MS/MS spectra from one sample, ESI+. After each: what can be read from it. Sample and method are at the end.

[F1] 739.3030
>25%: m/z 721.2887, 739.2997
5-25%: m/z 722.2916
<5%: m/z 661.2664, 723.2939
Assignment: Tentative composition C39H47O14+. Observed at 9.9 min.

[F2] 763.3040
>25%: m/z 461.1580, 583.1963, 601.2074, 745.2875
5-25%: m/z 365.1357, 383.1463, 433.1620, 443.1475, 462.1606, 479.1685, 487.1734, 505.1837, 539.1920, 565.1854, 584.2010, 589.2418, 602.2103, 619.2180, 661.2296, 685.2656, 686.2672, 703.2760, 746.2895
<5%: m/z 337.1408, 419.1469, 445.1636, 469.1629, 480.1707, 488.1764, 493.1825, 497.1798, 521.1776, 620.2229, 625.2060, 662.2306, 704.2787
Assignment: [M+H]+ of C41H46O14; probably CCC(C)C12OC3C4(O1)C1=CC(=O)OC(c5ccoc5)C1(C)CCC4(O2)C1(C)C(C(OC(C)=O)C(=O)OC)C2(C)CC1(O)C3(O)C2OC(=O)c1ccccc1 or a near isomer. This scan alone may not settle the call. Estimated probability 0.74. Observed at 10.6 min.
Peak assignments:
- 745.2875 C41H45O13+ loss of H2O
- 703.2760 C39H43O12+ loss of C2H4O2
- 685.2656 C39H41O11+ loss of C2H6O3
- 661.2296 C36H37O12+
- 619.2180 C34H35O11+
- 601.2074 C34H33O10+
- 589.2418 C34H37O9+
- 583.1963 C34H31O9+
- 539.1920 C29H31O10+
Chance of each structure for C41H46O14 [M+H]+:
- CCC(C)C12OC3C4(O1)C1=CC(=O)OC(c5ccoc5)C1(C)CCC4(O2)C1(C)C(C(OC(C)=O)C(=O)OC)C2(C)CC1(O)C3(O)C2OC(=O)c1ccccc1 (0.42)
- CCC(C)C12OC3C4(O1)C1=CC(=O)OC(c5ccoc5)C1(C)C(OC(C)=O)CC4(O2)C1(C)C(CC(=O)OC)C2(C)CC1(O)C3(O)C2OC(=O)c1ccccc1 (0.20)
- not listed (0.38)

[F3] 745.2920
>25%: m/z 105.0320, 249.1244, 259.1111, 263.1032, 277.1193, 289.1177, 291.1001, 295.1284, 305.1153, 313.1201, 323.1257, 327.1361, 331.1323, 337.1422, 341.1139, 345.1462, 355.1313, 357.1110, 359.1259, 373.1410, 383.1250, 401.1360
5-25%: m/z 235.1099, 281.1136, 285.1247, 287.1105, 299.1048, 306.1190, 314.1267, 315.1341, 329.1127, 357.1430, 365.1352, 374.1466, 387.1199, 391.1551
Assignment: Tentative composition C41H45O13+. This ion alone may not settle the call. Observed at 10.5 min.

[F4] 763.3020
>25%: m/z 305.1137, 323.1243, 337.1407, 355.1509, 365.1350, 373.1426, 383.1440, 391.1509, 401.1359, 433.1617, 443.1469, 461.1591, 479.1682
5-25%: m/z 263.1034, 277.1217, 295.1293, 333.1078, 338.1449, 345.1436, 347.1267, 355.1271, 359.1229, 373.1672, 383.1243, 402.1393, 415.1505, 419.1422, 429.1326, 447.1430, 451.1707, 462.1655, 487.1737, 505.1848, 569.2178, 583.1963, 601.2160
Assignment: Tentative composition C41H47O14+. This scan alone may not settle the call. Observed at 10.4 min.

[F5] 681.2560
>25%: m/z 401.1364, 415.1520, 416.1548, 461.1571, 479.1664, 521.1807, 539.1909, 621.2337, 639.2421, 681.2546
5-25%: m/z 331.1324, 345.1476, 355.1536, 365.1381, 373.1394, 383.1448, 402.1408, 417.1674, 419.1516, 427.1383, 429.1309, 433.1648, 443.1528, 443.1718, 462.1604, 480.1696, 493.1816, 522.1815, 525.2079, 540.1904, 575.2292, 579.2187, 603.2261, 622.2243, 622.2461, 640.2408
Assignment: Ion formula C36H41O13+; adduct and structure open. Observed at 9.2 min.

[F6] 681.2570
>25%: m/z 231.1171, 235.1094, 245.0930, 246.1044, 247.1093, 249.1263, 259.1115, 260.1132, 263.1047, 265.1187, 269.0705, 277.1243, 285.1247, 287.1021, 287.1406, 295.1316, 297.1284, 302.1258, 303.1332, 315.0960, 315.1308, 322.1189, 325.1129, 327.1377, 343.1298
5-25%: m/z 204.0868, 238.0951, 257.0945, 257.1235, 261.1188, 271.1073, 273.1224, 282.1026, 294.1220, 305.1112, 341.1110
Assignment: Tentative composition C36H41O13+. This scan alone may not settle the call. Observed at 9.8 min.

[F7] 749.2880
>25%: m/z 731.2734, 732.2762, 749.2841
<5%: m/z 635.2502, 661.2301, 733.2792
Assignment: Tentative composition C40H45O14+. Observed at 13.3 min.

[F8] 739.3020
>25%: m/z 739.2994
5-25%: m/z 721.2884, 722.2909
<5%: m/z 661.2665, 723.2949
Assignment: Tentative composition C39H47O14+. Observed at 9.8 min.

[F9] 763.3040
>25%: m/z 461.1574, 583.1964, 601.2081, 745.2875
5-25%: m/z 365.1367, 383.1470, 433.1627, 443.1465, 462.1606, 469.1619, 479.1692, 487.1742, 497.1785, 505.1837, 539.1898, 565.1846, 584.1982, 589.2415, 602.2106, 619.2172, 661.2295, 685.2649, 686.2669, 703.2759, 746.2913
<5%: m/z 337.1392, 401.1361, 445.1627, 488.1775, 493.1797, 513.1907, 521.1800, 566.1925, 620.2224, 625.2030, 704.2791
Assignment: Tentatively CCC(C)C12OC3C4(O1)C1=CC(=O)OC(c5ccoc5)C1(C)CCC4(O2)C1(C)C(C(OC(C)=O)C(=O)OC)C2(C)CC1(O)C3(O)C2OC(=O)c1ccccc1 or a related isomer (C41H46O14, [M+H]+). This scan alone may not settle the call. Estimated probability 0.68. Observed at 10.6 min.
Peak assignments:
- 745.2875 C41H45O13+ loss of H2O
- 703.2759 C39H43O12+ loss of C2H4O2
- 685.2649 C39H41O11+ loss of C2H6O3
- 661.2295 C36H37O12+
- 619.2172 C34H35O11+
- 601.2081 C34H33O10+
- 589.2415 C34H37O9+
- 583.1964 C34H31O9+
- 539.1898 C29H31O10+
- 487.1742 C29H27O7+
- 479.1692 C27H27O8+
Chance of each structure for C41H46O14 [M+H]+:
- CCC(C)C12OC3C4(O1)C1=CC(=O)OC(c5ccoc5)C1(C)CCC4(O2)C1(C)C(C(OC(C)=O)C(=O)OC)C2(C)CC1(O)C3(O)C2OC(=O)c1ccccc1 (0.37)
- CCC(C)C12OC3C4(O1)C1=CC(=O)OC(c5ccoc5)C1(C)C(OC(C)=O)CC4(O2)C1(C)C(CC(=O)OC)C2(C)CC1(O)C3(O)C2OC(=O)c1ccccc1 (0.18)
- not listed (0.45)

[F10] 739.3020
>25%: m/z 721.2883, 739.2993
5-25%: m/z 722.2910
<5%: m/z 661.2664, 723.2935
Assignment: Tentative composition C39H47O14+. Observed at 10.0 min.

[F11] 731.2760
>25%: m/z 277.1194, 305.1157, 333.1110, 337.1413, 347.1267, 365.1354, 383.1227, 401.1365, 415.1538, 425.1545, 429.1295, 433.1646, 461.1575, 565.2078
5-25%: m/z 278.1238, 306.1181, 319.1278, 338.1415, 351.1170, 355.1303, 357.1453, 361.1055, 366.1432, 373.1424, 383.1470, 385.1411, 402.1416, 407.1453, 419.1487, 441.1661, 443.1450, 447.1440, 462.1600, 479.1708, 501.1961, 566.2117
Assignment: Tentative composition C40H43O13+. This ion alone may not settle the call. Observed at 13.3 min.

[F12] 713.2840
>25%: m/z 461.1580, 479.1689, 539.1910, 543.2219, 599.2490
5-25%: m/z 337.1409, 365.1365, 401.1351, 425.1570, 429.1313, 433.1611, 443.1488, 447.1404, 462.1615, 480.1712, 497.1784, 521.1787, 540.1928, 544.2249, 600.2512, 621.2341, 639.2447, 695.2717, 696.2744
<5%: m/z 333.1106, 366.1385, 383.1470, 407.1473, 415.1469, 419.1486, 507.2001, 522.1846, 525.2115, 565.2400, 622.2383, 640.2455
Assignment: Likely formula C37H44O14 ([M+H]+, ion C37H45O14+). Likely class: Prenol lipids. Estimated probability 0.83. Observed at 10.7 min.
Peak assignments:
- 695.2717 C37H43O13+ loss of H2O
- 639.2447 C34H39O12+ loss of C3H6O2
- 621.2341 C34H37O11+ loss of C3H8O3
- 599.2490 C32H39O11+
- 543.2219 C29H35O10+
- 539.1910 C29H31O10+
- 525.2115 C29H33O9+
- 479.1689 C27H27O8+
- 443.1488 C27H23O6+
- 419.1486 C25H23O6+

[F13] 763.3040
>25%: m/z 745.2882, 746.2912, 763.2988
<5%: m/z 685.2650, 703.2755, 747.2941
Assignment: Tentative composition C41H47O14+. Observed at 10.5 min.

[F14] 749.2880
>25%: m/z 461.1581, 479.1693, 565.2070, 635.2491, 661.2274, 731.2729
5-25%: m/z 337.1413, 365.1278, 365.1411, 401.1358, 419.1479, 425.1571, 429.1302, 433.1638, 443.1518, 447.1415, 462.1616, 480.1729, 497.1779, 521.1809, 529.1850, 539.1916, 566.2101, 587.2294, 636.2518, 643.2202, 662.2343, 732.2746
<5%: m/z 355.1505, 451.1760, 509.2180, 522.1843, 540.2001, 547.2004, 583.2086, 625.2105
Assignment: Tentative composition C40H45O14+. This scan alone may not settle the call. Observed at 13.2 min.

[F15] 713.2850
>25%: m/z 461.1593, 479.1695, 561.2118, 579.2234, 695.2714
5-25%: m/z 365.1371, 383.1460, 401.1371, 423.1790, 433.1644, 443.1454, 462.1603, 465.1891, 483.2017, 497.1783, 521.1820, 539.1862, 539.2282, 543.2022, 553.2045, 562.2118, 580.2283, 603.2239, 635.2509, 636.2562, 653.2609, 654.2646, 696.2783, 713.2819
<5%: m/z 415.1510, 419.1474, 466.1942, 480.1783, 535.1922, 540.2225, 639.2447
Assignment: Tentative composition C37H45O14+. Estimated probability 0.59. Observed at 11.5 min.
Peak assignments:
- 713.2819 precursor
- 695.2714 C37H43O13+ loss of H2O
- 653.2609 C35H41O12+ loss of C2H4O2
- 603.2239 C34H35O10+
- 579.2234 C32H35O10+
- 561.2118 C32H33O9+
- 539.2282 C30H35O9+
- 521.1820 C29H29O9+
- 483.2017 C27H31O8+
- 479.1695 C27H27O8+
- 461.1593 C27H25O7+
- 433.1644 C26H25O6+
- 423.1790 C25H27O6+

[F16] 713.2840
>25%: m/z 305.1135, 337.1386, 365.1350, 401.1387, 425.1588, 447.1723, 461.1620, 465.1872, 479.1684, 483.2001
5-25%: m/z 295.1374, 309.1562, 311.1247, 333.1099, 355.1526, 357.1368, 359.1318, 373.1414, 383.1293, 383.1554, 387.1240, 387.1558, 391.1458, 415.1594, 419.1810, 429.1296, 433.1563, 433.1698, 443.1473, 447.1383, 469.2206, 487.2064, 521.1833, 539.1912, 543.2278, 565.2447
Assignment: Ion formula C37H45O14+; adduct and structure open. This scan alone may not settle the call. Observed at 10.9 min.

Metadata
Organism or sample type: Swietenia macrophylla
Instrument: Xevo G2-S QTof
Sample metadata: material: leaves; extract: dichloromethane extract, C18 SPE cleaned; method: UPLC Xevo G2-S QTof, ESI positive, DDA, BEH C18
Study: Propagating annotations of molecular networks using isolated standard: The case study of the Swietenia macrophylla
MassIVE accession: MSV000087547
